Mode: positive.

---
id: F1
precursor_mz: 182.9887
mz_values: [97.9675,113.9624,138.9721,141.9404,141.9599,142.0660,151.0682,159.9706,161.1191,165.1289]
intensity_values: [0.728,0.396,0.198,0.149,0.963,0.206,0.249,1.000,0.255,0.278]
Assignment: Likely inorganic or metal-containing ion. (p = 0.80). RT = 235 s

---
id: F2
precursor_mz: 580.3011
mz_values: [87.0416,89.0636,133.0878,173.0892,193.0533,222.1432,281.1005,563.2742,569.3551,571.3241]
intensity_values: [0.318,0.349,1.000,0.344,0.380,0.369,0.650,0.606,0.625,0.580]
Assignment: Composition C26H46NO13+; not identified further. This scan alone may not settle the call. RT = 213 s

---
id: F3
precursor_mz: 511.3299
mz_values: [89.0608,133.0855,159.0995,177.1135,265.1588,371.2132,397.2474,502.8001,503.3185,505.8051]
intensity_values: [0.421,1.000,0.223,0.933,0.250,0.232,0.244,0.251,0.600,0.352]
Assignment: Small ions: 89.0608 C4H9O2+. Possible markers: 89.0608 (polyethylene glycol unit). RT = 205 s

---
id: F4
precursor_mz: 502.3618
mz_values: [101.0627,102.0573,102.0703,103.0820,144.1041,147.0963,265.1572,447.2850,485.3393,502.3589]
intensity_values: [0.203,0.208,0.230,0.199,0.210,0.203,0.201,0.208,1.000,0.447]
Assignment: Unknown. RT = 217 s

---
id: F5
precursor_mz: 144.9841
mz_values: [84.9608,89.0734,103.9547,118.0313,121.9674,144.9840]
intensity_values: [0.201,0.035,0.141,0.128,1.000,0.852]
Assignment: Ion formula probably C5H2N2NaS+. Much of the strong signal is not assigned to this ion. RT = 232 s

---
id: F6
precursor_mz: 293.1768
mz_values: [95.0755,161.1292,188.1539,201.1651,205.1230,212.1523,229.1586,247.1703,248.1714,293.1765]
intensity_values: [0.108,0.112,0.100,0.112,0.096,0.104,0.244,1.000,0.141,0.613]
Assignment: Ion formula probably C17H25O4+. (p = 0.63). RT = 230 s.
Annotated peaks: 293.1765 = C17H25O4+ (precursor); 247.1703 = C16H23O2+; 229.1586 = C16H21O+; 205.1230 = C13H17O2+; 201.1651 = C15H21+

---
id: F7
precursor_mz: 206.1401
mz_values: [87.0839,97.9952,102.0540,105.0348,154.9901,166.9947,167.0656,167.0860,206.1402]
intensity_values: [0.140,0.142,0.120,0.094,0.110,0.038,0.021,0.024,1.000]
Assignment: Composition C9H20NO4+; not identified further. This scan alone may not settle the call. RT = 240 s

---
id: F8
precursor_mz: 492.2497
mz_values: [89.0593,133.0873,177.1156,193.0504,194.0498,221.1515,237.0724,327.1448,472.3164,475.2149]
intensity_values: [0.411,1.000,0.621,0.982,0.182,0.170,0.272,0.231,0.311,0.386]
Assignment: Composition C22H38NO11+; not identified further. Class: Benzene and substituted derivatives. This scan alone may not settle the call. (p = 0.91). RT = 205 s.
Annotated peaks: 475.2149 = C22H35O11+; 327.1448 = C16H23O7+; 221.1515 = C14H21O2+; 193.0504 = C10H9O4+; 133.0873 = C6H13O3+; 89.0593 = C4H9O2+

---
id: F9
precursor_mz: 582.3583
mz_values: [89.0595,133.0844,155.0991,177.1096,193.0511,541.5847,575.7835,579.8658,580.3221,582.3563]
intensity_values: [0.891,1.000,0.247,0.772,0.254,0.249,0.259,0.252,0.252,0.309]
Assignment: Small ions: 89.0595 C4H9O2+. Possible markers: 89.0595 (polyethylene glycol unit). RT = 215 s

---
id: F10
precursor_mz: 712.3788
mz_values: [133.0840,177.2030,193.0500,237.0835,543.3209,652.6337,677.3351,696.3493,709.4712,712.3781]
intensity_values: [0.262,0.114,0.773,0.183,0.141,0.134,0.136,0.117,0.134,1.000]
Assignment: Ion formula probably C32H58NO16+. This scan alone may not settle the call. (p = 0.74). RT = 222 s.
Annotated peaks: 712.3781 = C32H58NO16+ (precursor); 696.3493 = C31H54NO16+; 677.3351 = C32H53O15+; 543.3209 = C28H47O10+; 193.0500 = C10H9O4+; 133.0840 = C6H13O3+

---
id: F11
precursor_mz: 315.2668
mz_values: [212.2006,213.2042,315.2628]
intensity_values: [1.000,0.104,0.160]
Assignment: [M+H]+ of C17H34N2O3; best candidate, uncertain: 2-[3-(decanoylamino)propyl-dimethylazaniumyl]acetate, CCCCCCCCCC(=O)NCCC[N+](C)(C)CC(=O)[O-]. (p = 0.54). RT = 240 s.
Chance of each structure for C17H34N2O3 [M+H]+: 2-[3-(decanoylamino)propyl-dimethylazaniumyl]acetate, CCCCCCCCCC(=O)NCCC[N+](C)(C)CC(=O)[O-] 54%; not listed 46%
Annotated peaks: 315.2628 = C17H35N2O3+ (precursor); 212.2006 = C13H26NO+

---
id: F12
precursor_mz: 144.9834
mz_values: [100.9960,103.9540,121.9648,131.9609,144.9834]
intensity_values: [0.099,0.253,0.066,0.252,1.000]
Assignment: Ion formula probably C5H2N2NaS+. RT = 202 s

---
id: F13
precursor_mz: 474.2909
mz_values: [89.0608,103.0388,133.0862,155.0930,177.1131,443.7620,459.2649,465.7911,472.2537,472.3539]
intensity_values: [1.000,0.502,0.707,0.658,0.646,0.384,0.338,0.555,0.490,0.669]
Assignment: Small ions: 89.0608 C4H9O2+. Possible markers: 89.0608 (polyethylene glycol unit). RT = 202 s

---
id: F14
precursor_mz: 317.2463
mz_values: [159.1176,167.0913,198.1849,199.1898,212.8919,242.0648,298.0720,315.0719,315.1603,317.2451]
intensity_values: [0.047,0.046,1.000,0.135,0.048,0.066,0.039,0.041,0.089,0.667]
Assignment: Ion formula probably C16H33N2O4+. This scan alone may not settle the call. (p = 0.76). RT = 236 s.
Annotated peaks: 317.2451 = C16H33N2O4+ (precursor); 198.1849 = C12H24NO+; 159.1176 = C12H15+

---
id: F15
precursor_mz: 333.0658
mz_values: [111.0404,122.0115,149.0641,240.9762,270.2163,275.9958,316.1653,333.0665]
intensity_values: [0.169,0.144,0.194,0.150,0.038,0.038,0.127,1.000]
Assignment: Ion formula probably C12H14N4NaO4S+. Another ion of the same compound would help confirm this. RT = 209 s

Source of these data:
Acquired on: maXis
Preparation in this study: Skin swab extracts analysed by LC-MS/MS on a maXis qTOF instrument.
Run type: pooled QC
Data set: skin swabs
Accession: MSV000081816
